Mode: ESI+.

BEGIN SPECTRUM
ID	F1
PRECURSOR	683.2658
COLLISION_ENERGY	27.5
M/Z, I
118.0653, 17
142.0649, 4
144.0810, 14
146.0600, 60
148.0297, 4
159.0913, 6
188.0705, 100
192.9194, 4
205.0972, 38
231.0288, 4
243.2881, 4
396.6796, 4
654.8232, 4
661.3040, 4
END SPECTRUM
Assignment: Tentative formulas, best first: C31H43N2O15+ (65% of fragment height). Top candidate: [M+NH4]+ of C31H39NO15. Assuming C31H43N2O15+: fragment formulas: 205.0972 C11H13N2O2+, 188.0705 C11H10NO2+, 159.0913 C10H11N2+, 146.0600 C9H8NO+, 144.0810 C10H10N+, 118.0653 C8H8N+. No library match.

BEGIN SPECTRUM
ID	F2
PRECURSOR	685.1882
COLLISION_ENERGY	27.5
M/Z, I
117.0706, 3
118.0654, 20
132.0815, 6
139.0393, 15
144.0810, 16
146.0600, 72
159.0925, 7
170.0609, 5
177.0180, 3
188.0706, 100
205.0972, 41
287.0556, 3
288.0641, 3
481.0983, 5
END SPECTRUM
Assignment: Low-mass fragments fit 144.0810 C10H10N+, 139.0393 C7H7O3+, 118.0654 C8H8N+. Tentative formulas, best first: C24H39N4O15P2+ (98% of fragment height). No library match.

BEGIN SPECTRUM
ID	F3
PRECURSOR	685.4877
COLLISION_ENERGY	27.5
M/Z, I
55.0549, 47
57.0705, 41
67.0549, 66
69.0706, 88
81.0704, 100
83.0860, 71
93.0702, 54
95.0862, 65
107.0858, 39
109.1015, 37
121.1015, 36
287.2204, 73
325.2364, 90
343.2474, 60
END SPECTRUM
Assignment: Possibly a dimer of the ion at 343.2474. Low-mass fragments fit 121.1015 C9H13+, 109.1015 C8H13+, 107.0858 C8H11+, 95.0862 C7H11+, 93.0702 C7H9+, 83.0860 C6H11+, 81.0704 C6H9+. No confident formula. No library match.

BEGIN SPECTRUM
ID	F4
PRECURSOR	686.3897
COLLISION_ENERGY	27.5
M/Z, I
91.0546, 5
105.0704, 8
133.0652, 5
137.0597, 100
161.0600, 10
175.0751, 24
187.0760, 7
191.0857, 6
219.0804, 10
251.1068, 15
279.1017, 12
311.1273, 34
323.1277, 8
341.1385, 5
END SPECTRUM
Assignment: Ion formula probably C38H56NO10+. Estimated probability 0.61.
Assigned peaks: 341.1385: C20H21O5+; 323.1277: C20H19O4+; 311.1273: C19H19O4+; 279.1017: C18H15O3+; 251.1068: C17H15O2+; 219.0804: C16H11O+; 191.0857: C15H11+; 187.0760: C12H11O2+; 175.0751: C11H11O2+; 161.0600: C10H9O2+; 137.0597: C8H9O2+; 133.0652: C9H9O+; 105.0704: C8H9+; 91.0546: C7H7+

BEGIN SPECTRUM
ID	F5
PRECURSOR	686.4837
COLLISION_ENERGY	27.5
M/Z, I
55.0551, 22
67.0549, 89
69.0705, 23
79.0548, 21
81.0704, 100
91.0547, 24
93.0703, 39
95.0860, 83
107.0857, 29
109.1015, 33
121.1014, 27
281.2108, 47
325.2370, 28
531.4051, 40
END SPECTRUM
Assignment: Ion formula probably C37H68NO10+. Estimated probability 0.83.
Assigned peaks: 325.2370: C19H33O4+; 281.2108: C17H29O3+; 121.1014: C9H13+; 109.1015: C8H13+; 107.0857: C8H11+; 95.0860: C7H11+; 93.0703: C7H9+; 91.0547: C7H7+; 81.0704: C6H9+; 79.0548: C6H7+; 69.0705: C5H9+; 67.0549: C5H7+; 55.0551: C4H7+

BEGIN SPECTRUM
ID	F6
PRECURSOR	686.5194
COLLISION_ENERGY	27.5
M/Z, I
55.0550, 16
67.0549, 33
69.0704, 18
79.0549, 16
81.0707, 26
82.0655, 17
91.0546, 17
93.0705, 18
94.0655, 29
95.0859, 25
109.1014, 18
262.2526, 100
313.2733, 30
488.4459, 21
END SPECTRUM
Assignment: Ion formula probably C38H72NO9+. Estimated probability 0.57.
Assigned peaks: 488.4459: C32H58NO2+ (loss of C6H14O7); 313.2733: C19H37O3+; 262.2526: C18H32N+; 109.1014: C8H13+; 95.0859: C7H11+; 93.0705: C7H9+; 91.0546: C7H7+; 81.0707: C6H9+; 79.0549: C6H7+; 69.0704: C5H9+; 67.0549: C5H7+; 55.0550: C4H7+

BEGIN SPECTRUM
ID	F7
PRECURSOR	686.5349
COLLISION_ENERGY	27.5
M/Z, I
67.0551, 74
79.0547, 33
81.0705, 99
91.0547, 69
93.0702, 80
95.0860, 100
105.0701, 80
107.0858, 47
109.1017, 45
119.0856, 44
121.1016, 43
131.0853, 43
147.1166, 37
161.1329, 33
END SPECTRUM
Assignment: Tentative formulas, best first: C42H72NO6+ (86% of fragment height). Top candidate: [M+NH4]+ of C42H68O6. Assuming C42H72NO6+: main product ions: 161.1329 C12H17+, 147.1166 C11H15+, 131.0853 C10H11+, 121.1016 C9H13+, 119.0856 C9H11+, 109.1017 C8H13+, 107.0858 C8H11+, 105.0701 C8H9+, 95.0860 C7H11+, 93.0702 C7H9+, 91.0547 C7H7+, 81.0705 C6H9+, 79.0547 C6H7+, 67.0551 C5H7+. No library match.

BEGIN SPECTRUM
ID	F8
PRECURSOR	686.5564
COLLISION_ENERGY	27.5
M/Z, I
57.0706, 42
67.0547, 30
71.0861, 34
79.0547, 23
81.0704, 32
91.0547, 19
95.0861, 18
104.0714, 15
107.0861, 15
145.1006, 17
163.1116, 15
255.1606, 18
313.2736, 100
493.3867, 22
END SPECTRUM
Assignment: Ion formula probably C39H76NO8+. Estimated probability 0.83.
Assigned peaks: 313.2736: C19H37O3+; 163.1116: C11H15O+; 145.1006: C11H13+; 107.0861: C8H11+; 95.0861: C7H11+; 91.0547: C7H7+; 81.0704: C6H9+; 79.0547: C6H7+; 71.0861: C5H11+; 67.0547: C5H7+; 57.0706: C4H9+

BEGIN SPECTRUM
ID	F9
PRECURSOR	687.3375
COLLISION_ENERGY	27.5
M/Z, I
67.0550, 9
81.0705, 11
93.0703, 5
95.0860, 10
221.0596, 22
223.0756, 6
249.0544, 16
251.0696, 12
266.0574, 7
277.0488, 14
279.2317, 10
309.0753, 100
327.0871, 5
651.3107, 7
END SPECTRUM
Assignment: Low-mass fragments fit 95.0860 C7H11+, 81.0705 C6H9+. No confident formula. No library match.

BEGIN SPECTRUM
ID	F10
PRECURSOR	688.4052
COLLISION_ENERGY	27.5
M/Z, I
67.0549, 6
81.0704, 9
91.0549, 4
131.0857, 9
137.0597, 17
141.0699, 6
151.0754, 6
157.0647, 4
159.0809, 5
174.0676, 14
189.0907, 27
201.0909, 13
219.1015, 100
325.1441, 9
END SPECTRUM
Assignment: Ion formula probably C38H58NO10+. Estimated probability 0.56.
Assigned peaks: 325.1441: C20H21O4+; 219.1015: C13H15O3+; 201.0909: C13H13O2+; 189.0907: C12H13O2+; 174.0676: C11H10O2+•; 159.0809: C11H11O+; 157.0647: C11H9O+; 151.0754: C9H11O2+; 141.0699: C11H9+; 137.0597: C8H9O2+; 131.0857: C10H11+; 91.0549: C7H7+; 81.0704: C6H9+; 67.0549: C5H7+

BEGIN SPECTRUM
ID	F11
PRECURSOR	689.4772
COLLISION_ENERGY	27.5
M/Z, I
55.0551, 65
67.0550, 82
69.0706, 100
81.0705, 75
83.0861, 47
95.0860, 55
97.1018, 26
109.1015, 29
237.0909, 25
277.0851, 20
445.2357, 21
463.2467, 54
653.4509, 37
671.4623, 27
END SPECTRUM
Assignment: Ion formula probably C44H65O6+. Estimated probability 0.75.
Assigned peaks: 237.0909: C16H13O2+; 109.1015: C8H13+; 97.1018: C7H13+; 95.0860: C7H11+; 83.0861: C6H11+; 81.0705: C6H9+; 69.0706: C5H9+; 67.0550: C5H7+; 55.0551: C4H7+

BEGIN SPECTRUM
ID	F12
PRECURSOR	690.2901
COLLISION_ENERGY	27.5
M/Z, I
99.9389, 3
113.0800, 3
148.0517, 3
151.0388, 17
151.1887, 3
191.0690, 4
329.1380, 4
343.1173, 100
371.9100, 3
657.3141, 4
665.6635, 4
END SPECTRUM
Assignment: Low-mass fragments fit 151.0388 C8H7O3+. No confident formula. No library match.

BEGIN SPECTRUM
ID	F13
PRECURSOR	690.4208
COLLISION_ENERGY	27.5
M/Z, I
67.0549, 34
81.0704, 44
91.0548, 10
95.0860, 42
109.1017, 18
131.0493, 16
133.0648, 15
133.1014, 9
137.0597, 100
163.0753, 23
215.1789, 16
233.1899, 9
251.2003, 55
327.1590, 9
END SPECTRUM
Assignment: Ion formula probably C38H60NO10+. Estimated probability 0.63.
Assigned peaks: 327.1590: C20H23O4+; 251.2003: C16H27O2+; 233.1899: C16H25O+; 215.1789: C16H23+; 163.0753: C10H11O2+; 137.0597: C8H9O2+; 133.1014: C10H13+; 133.0648: C9H9O+; 131.0493: C9H7O+; 109.1017: C8H13+; 95.0860: C7H11+; 91.0548: C7H7+; 81.0704: C6H9+; 67.0549: C5H7+

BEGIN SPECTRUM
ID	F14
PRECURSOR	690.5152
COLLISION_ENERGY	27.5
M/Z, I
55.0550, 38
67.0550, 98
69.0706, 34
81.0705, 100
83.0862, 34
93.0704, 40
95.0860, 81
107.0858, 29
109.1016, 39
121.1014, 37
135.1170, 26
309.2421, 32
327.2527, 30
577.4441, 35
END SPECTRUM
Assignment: Ion formula probably C37H72NO10+. Estimated probability 0.61.
Assigned peaks: 327.2527: C19H35O4+; 309.2421: C19H33O3+; 135.1170: C10H15+; 121.1014: C9H13+; 109.1016: C8H13+; 107.0858: C8H11+; 95.0860: C7H11+; 93.0704: C7H9+; 83.0862: C6H11+; 81.0705: C6H9+; 69.0706: C5H9+; 67.0550: C5H7+; 55.0550: C4H7+

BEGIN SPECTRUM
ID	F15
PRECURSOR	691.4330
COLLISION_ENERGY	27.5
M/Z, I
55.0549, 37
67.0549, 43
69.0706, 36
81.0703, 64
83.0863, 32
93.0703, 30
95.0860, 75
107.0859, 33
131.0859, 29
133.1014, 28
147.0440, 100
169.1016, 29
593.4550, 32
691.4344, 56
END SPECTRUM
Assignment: Low-mass fragments fit 169.1016 C13H13+, 133.1014 C10H13+, 131.0859 C10H11+, 107.0859 C8H11+, 95.0860 C7H11+, 93.0703 C7H9+, 81.0703 C6H9+. Tentative formulas, best first: C39H64O8P+ (74% of fragment height). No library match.

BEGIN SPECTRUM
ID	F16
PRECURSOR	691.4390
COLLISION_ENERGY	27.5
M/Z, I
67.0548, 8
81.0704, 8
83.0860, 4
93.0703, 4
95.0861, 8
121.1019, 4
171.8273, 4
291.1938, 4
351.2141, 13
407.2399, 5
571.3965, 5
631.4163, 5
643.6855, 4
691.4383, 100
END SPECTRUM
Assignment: Ion formula probably C37H64NaO10+. Estimated probability 0.61.
Assigned peaks: 691.4383: C37H64NaO10+ precursor; 571.3965: C33H56NaO6+ (loss of C4H8O4); 407.2399: C21H36NaO6+; 351.2141: C18H32NaO5+; 291.1938: C16H28NaO3+; 121.1019: C9H13+; 95.0861: C7H11+; 93.0703: C7H9+; 83.0860: C6H11+; 81.0704: C6H9+; 67.0548: C5H7+

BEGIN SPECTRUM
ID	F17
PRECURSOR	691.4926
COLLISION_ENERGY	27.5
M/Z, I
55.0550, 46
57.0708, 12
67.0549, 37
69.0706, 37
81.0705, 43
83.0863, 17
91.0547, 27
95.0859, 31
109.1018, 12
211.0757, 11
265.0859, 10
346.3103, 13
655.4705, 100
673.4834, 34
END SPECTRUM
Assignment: Ion formula probably C44H67O6+. Estimated probability 0.58.
Assigned peaks: 673.4834: C44H65O5+ (loss of H2O); 265.0859: C17H13O3+; 211.0757: C14H11O2+; 109.1018: C8H13+; 95.0859: C7H11+; 91.0547: C7H7+; 83.0863: C6H11+; 81.0705: C6H9+; 69.0706: C5H9+; 67.0549: C5H7+; 57.0708: C4H9+; 55.0550: C4H7+

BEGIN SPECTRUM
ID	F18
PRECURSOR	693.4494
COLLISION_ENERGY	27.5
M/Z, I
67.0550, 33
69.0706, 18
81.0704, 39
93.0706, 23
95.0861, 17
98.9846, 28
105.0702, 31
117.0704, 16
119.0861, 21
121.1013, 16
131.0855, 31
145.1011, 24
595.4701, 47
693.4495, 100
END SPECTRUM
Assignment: Low-mass fragments fit 145.1011 C11H13+, 131.0855 C10H11+, 121.1013 C9H13+, 119.0861 C9H11+, 117.0704 C9H9+, 105.0702 C8H9+, 95.0861 C7H11+, 81.0704 C6H9+. No confident formula. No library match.

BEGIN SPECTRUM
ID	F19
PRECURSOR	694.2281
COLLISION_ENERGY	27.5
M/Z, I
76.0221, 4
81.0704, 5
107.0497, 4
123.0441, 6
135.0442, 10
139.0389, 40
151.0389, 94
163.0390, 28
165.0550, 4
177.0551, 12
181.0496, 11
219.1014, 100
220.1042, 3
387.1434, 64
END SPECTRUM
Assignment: Low-mass fragments fit 139.0389 C7H7O3+, 123.0441 C7H7O2+, 81.0704 C6H9+. No confident formula. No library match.

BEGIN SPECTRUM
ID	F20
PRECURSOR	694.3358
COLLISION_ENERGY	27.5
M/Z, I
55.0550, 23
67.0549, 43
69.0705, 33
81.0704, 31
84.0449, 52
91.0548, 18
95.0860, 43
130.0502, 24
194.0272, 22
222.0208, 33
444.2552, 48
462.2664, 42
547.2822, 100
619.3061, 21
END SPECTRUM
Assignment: Neutral losses: C2H5NO2 to 619.3061. Low-mass fragments fit 130.0502 C5H8NO3+, 95.0860 C7H11+, 91.0548 C7H7+, 84.0449 C4H6NO+, 81.0704 C6H9+. Possible markers: 91.0548 (benzyl or tropylium), 84.0449 (glutamate or glutamine fragment). No confident formula. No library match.

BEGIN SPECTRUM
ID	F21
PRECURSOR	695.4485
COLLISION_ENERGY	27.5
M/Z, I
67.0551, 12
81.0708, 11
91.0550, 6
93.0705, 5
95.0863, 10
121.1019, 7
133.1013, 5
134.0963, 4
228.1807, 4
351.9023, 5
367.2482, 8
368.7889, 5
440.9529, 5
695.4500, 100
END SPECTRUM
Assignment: Ion formula probably C40H64NaO8+. Estimated probability 0.79.
Assigned peaks: 695.4500: C40H64NaO8+ precursor; 367.2482: C21H35O5+; 133.1013: C10H13+; 121.1019: C9H13+; 95.0863: C7H11+; 93.0705: C7H9+; 91.0550: C7H7+; 81.0708: C6H9+; 67.0551: C5H7+

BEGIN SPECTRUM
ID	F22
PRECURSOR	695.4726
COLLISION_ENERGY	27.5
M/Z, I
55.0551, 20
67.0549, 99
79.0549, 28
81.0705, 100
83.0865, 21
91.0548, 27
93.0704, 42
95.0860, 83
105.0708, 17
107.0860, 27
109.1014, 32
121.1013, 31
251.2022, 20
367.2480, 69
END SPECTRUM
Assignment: Ion formula probably C39H67O10+. Estimated probability 0.63.
Assigned peaks: 367.2480: C21H35O5+; 121.1013: C9H13+; 109.1014: C8H13+; 107.0860: C8H11+; 105.0708: C8H9+; 95.0860: C7H11+; 93.0704: C7H9+; 91.0548: C7H7+; 83.0865: C6H11+; 81.0705: C6H9+; 79.0549: C6H7+; 67.0549: C5H7+; 55.0551: C4H7+

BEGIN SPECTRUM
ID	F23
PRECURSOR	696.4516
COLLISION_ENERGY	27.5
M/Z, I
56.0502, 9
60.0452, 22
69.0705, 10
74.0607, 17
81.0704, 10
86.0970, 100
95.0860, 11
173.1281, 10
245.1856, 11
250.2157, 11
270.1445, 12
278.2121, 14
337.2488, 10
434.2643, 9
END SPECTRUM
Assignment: Low-mass fragments fit 95.0860 C7H11+, 86.0970 C5H12N+, 81.0704 C6H9+. Possible markers: 86.0970 (leucine or isoleucine immonium). No confident formula. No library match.

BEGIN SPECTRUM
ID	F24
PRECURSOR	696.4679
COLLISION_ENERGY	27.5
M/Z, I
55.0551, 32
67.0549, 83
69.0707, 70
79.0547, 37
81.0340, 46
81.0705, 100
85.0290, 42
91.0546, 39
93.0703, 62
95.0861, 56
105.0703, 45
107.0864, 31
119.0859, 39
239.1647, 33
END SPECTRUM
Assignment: Ion formula probably C38H66NO10+. Estimated probability 0.61.
Assigned peaks: 239.1647: C14H23O3+; 119.0859: C9H11+; 107.0864: C8H11+; 105.0703: C8H9+; 95.0861: C7H11+; 93.0703: C7H9+; 91.0546: C7H7+; 85.0290: C4H5O2+; 81.0705: C6H9+; 81.0340: C5H5O+; 79.0547: C6H7+; 69.0707: C5H9+; 67.0549: C5H7+; 55.0551: C4H7+

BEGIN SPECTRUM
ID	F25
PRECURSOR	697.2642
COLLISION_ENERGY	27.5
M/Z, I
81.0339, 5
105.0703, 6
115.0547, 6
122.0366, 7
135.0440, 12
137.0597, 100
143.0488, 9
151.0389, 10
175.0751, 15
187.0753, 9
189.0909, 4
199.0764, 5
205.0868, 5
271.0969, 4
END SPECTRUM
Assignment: Tentative formulas, best first: C40H41O11+ (93% of fragment height). Top candidate: [M+H]+ of C40H40O11. Assuming C40H41O11+: assigned ions: 271.0969 C16H15O4+, 205.0868 C12H13O3+, 199.0764 C13H11O2+, 189.0909 C12H13O2+, 187.0753 C12H11O2+, 175.0751 C11H11O2+, 151.0389 C8H7O3+, 143.0488 C10H7O+, 137.0597 C8H9O2+, 135.0440 C8H7O2+, 115.0547 C9H7+, 105.0703 C8H9+, 81.0339 C5H5O+. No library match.

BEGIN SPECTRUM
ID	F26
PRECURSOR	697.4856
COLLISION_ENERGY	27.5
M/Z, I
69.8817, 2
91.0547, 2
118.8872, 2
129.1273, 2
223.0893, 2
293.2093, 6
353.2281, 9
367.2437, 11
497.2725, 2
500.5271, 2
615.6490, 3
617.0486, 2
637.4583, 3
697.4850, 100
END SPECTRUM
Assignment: Low-mass fragments fit 129.1273 C8H17O+, 91.0547 C7H7+. Possible markers: 91.0547 (benzyl or tropylium). No confident formula. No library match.

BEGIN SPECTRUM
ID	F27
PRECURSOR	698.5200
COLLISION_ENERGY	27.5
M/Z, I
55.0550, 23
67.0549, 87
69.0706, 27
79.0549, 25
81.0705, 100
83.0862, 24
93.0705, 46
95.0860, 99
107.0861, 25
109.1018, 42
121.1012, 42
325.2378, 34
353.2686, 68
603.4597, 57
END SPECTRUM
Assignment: Likely formula C39H68O9 ([M+NH4]+, ion C39H72NO9+). Estimated probability 0.78.
Assigned peaks: 353.2686: C21H37O4+; 325.2378: C19H33O4+; 121.1012: C9H13+; 109.1018: C8H13+; 107.0861: C8H11+; 95.0860: C7H11+; 93.0705: C7H9+; 83.0862: C6H11+; 81.0705: C6H9+; 79.0549: C6H7+; 69.0706: C5H9+; 67.0549: C5H7+; 55.0550: C4H7+

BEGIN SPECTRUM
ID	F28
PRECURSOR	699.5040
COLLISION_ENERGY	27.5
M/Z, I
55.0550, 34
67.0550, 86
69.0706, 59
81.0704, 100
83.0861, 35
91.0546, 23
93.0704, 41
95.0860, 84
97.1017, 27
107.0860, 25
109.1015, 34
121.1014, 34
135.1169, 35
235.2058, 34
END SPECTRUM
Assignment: Low-mass fragments fit 135.1169 C10H15+, 121.1014 C9H13+, 109.1015 C8H13+, 107.0860 C8H11+, 97.1017 C7H13+, 95.0860 C7H11+, 93.0704 C7H9+, 91.0546 C7H7+, 83.0861 C6H11+, 81.0704 C6H9+. Possible markers: 91.0546 (benzyl or tropylium). No confident formula. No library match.

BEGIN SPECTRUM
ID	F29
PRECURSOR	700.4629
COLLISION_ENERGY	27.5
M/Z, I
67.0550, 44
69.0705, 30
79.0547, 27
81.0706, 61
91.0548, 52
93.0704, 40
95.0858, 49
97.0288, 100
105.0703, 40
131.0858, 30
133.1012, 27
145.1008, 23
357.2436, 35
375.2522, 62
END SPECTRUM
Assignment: Ion formula probably C37H66NO11+. Estimated probability 0.83.
Assigned peaks: 375.2522: C23H35O4+; 357.2436: C23H33O3+; 145.1008: C11H13+; 133.1012: C10H13+; 131.0858: C10H11+; 105.0703: C8H9+; 97.0288: C5H5O2+; 95.0858: C7H11+; 93.0704: C7H9+; 91.0548: C7H7+; 81.0706: C6H9+; 79.0547: C6H7+; 69.0705: C5H9+; 67.0550: C5H7+

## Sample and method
Species named by the depositors: Ginkgo biloba
MS platform: Q Exactive
Project: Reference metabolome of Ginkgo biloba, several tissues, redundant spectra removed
